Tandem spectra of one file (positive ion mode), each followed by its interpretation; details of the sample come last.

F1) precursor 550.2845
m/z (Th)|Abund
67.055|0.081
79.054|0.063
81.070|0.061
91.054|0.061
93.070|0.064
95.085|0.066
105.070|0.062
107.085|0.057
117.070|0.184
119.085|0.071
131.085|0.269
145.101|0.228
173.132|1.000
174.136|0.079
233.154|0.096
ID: C25H44NO12+; most likely C25H40O12 as [M+NH4]+. No structure assigned. (p = 0.78). Retention 5.4 min.
Peaks:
233.154 C15H21O2+
173.132 C13H17+
145.101 C11H13+
131.085 C10H11+
119.085 C9H11+
117.070 C9H9+
107.085 C8H11+
105.070 C8H9+
95.085 C7H11+
93.070 C7H9+
91.054 C7H7+
81.070 C6H9+
79.054 C6H7+
67.055 C5H7+

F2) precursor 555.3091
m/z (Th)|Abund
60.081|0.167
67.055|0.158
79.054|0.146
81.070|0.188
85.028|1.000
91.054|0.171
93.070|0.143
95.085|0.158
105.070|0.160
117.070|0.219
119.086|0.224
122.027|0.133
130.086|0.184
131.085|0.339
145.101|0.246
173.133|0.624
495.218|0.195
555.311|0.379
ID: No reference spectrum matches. Tentative formulas, best first: C28H47N2O7S+, score 0.18. Low-mass fragments fit 173.133 C13H17+, 145.101 C11H13+, 131.085 C10H11+, 130.086 C6H12NO2+, 119.086 C9H11+, 117.070 C9H9+, 105.070 C8H9+, 95.085 C7H11+, 93.070 C7H9+, 91.054 C7H7+, 85.028 C4H5O2+, 81.070 C6H9+, 79.054 C6H7+, 67.055 C5H7+, 60.081 C3H10N+. Retention 5.4 min.

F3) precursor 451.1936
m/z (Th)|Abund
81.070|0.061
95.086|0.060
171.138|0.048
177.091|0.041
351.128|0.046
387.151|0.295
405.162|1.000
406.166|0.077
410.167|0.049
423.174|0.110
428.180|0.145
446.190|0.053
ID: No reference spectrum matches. No formula scored well. Low-mass fragments fit 95.086 C7H11+, 81.070 C6H9+. Retention 5.4 min.

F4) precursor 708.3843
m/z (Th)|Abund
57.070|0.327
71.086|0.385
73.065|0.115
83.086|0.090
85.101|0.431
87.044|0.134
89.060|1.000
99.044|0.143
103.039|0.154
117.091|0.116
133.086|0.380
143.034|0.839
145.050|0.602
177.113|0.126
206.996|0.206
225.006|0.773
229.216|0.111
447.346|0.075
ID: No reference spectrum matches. No formula scored well. Low-mass fragments fit 117.091 C6H13O2+, 103.039 C4H7O3+, 99.044 C5H7O2+, 89.060 C4H9O2+, 87.044 C4H7O2+, 85.101 C6H13+, 83.086 C6H11+, 73.065 C4H9O+, 71.086 C5H11+, 57.070 C4H9+. Retention 5.3 min.

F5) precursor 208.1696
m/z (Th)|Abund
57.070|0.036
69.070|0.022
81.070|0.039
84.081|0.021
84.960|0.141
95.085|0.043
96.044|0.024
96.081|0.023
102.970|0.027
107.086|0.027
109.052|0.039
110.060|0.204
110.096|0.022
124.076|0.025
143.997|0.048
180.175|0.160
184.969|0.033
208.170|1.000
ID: C13H22NO+; most likely C13H21NO as [M+H]+. No structure assigned. (p = 0.72). Retention 5.4 min.
Peaks:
208.170 C13H22NO+ (precursor)
180.175 C12H22N+ loss of CO
124.076 C7H10NO+ loss of C6H12
110.096 C7H12N+ loss of C6H10O
110.060 C6H8NO+ loss of C7H14
109.052 C6H7NO+•
107.086 C8H11+
96.081 C6H10N+
96.044 C5H6NO+
95.085 C7H11+
84.081 C5H10N+
81.070 C6H9+
69.070 C5H9+
57.070 C4H9+

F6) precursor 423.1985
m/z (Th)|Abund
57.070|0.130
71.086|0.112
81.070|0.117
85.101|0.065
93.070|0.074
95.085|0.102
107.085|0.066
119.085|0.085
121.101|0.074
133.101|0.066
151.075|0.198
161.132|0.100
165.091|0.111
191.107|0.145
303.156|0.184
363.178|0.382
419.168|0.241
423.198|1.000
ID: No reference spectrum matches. No formula scored well. Mass differences fit C2H4O2 to 363.178. Low-mass fragments fit 161.132 C12H17+, 121.101 C9H13+, 119.085 C9H11+, 107.085 C8H11+, 95.085 C7H11+, 93.070 C7H9+, 85.101 C6H13+, 81.070 C6H9+, 71.086 C5H11+, 57.070 C4H9+. Retention 5.4 min.

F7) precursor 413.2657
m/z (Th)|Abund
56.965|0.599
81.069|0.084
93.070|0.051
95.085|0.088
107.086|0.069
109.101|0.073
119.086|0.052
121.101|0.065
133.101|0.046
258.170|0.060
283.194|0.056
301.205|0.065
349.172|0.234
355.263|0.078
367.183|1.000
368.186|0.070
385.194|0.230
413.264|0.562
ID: Best ion formula, uncertain: C24H38NaO4+. A better scan would help confirm this. Much of the strong signal is not assigned to this ion. Retention 5.4 min.

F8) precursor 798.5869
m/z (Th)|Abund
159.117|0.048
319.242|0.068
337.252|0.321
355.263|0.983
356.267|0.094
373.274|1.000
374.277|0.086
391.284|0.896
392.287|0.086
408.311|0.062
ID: Best ion formula, uncertain: C48H80NO8+. Another ion of the same compound would help confirm this. (p = 0.81). Retention 5.3 min.
Peaks:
408.311 C24H42NO4+
391.284 C24H39O4+
373.274 C24H37O3+
355.263 C24H35O2+
337.252 C24H33O+
319.242 C24H31+
159.117 C12H15+

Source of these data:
Organism or sample type: Homo sapiens
MS platform: Q Exactive
Study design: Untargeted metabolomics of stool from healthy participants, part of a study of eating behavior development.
Method: C18 RP-UHPLC, Q Exactive, positive mode
Clinical group: healthy
Material: stool
Extract: ethanol-water (9:1)
Dataset: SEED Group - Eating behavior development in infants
